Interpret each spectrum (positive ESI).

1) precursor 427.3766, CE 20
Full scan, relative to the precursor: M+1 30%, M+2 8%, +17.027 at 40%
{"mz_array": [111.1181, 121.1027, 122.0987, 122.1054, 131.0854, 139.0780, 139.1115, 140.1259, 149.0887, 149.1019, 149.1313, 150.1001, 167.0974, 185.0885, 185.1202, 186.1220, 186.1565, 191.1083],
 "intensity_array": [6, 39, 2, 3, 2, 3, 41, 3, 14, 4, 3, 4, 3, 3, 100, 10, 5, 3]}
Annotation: Ion formula C26H51O4+; adduct and structure open. This ion alone may not settle the call. Some main peaks are unassigned, so the spectrum may be mixed. Observed at 235 s.

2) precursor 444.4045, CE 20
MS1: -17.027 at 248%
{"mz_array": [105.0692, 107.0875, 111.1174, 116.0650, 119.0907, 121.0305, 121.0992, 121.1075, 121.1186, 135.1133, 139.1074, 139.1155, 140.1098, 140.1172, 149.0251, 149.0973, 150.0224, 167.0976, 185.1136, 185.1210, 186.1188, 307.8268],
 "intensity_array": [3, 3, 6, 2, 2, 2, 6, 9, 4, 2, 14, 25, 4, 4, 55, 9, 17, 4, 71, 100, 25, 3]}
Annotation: Ion formula C26H54NO4+; adduct and structure open. A better scan would help confirm this. Observed at 236 s.

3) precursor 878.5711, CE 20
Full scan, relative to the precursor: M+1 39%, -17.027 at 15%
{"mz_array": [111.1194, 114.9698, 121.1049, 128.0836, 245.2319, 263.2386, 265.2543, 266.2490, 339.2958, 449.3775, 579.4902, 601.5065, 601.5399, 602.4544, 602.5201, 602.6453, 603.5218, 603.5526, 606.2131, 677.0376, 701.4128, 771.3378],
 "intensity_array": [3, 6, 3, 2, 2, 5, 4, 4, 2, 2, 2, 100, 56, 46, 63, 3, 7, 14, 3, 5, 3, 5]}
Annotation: Best ion formula, uncertain: C45H85NO13P+. Observed at 237 s.
Peak assignments: 263.2386 = C18H31O+; 265.2543 = C18H33O+; 266.2490 = C17H32NO+; 601.5399 = C36H73O6+; 602.4544 = C33H65NO6P+

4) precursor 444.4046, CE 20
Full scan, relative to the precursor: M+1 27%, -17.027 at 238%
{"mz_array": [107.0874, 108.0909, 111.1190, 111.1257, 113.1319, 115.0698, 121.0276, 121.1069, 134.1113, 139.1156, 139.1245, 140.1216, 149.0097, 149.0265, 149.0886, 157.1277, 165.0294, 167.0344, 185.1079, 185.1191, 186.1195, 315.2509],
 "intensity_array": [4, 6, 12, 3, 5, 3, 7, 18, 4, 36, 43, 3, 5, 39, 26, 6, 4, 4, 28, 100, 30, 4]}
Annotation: Ion formula C26H54NO4+; adduct and structure open. A better scan would help confirm this. Some main peaks are unassigned, so the spectrum may be mixed. Observed at 237 s.

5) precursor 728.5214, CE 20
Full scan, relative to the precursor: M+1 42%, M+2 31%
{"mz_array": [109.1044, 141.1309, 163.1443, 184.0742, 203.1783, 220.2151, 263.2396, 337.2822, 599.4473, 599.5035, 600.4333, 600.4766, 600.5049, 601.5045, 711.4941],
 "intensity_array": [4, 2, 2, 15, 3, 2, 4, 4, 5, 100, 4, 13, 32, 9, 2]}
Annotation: Tentatively CCCCCC=CCC=CCCCCCCCC(=O)OCC(COP(=O)(O)OC)OC(=O)CCCCCCCC=CCC=CCCCCC or a related isomer (C40H71O8P, [M+NH4]+). Observed at 238 s.
Candidates for C40H71O8P [M+NH4]+, with the chance of each: CCCCCC=CCC=CCCCCCCCC(=O)OCC(COP(=O)(O)OC)OC(=O)CCCCCCCC=CCC=CCCCCC (0.64); other (0.36)
Peak assignments: 184.0742 = C5H15NO4P+; 599.5035 = C39H67O4+; 600.4766 = C34H67NO5P+

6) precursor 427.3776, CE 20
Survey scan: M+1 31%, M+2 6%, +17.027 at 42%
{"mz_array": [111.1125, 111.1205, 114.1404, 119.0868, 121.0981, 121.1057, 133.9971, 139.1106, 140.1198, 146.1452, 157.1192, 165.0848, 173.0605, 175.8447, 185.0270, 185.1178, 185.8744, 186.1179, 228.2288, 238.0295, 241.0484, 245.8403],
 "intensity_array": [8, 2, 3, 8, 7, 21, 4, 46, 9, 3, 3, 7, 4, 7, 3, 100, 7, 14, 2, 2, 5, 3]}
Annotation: Tentatively bis (2ethylhexyl) sebacate, CCCCC(CC)COC(=O)CCCCCCCCC(=O)OCC(CC)CCCC or a related isomer (C26H50O4, [M+H]+). Class: Fatty Acyls. Observed at 236 s.
Candidates for C26H50O4 [M+H]+, with the chance of each: bis (2ethylhexyl) sebacate, CCCCC(CC)COC(=O)CCCCCCCCC(=O)OCC(CC)CCCC (0.08); Dioctyl sebacate, CCCCCCCCOC(=O)CCCCCCCCC(=O)OCCCCCCCC (0.07); other (0.85)
Peak assignments: 185.1178 = C10H17O3+

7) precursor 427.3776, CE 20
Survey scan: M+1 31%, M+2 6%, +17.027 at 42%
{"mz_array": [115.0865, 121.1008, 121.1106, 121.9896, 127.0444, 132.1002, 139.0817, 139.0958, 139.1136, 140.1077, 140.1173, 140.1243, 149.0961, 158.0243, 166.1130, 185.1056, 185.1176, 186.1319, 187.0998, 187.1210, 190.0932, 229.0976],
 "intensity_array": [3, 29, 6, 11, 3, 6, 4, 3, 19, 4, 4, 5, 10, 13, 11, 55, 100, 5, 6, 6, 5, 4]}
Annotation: Best ion formula, uncertain: C26H51O4+. This ion alone may not settle the call. Observed at 237 s.
Peak assignments: 121.1008 = C9H13+; 149.0961 = C10H13O+; 185.1176 = C10H17O3+

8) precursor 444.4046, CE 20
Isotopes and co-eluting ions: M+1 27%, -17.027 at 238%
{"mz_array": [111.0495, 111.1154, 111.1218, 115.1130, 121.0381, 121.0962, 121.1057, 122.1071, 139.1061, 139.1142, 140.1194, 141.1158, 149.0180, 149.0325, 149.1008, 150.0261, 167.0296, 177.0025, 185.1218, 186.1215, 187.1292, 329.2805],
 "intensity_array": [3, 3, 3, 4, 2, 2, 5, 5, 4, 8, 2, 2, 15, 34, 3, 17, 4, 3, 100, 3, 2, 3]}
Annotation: Ion formula C26H54NO4+; adduct and structure open. A better scan would help confirm this. Some main peaks are unassigned, so the spectrum may be mixed. Observed at 238 s.

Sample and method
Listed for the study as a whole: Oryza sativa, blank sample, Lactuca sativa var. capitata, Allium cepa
Mass spectrometer: Waters Xevo G2 Q-Tof
Sample: organism: Fagopyrum esculentum; cultivar: Shinsyu oosoba; tissue: seed
Data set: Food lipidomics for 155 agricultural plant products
